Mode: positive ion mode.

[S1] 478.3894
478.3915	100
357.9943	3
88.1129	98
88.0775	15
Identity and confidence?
Best ion formula, uncertain: C29H52NO4+. Likely class: Steroids and steroid derivatives. Confidence 0.56. Observed at 462 s.
Annotated peaks: 88.1129 C5H14N+; 478.3915 precursor

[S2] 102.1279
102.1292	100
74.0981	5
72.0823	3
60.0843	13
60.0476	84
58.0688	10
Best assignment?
Best ion formula, uncertain: C6H16N+. Observed at 464 s.

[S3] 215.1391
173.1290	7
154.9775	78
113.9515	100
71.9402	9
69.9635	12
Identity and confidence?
Best ion formula, uncertain: C10H19N2O3+. Another ion of the same compound would help confirm this. Much of the strong signal is not assigned to this ion. Observed at 467 s.

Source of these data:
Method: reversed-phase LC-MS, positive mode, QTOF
Material: lipid standards
Run type: standard
Title: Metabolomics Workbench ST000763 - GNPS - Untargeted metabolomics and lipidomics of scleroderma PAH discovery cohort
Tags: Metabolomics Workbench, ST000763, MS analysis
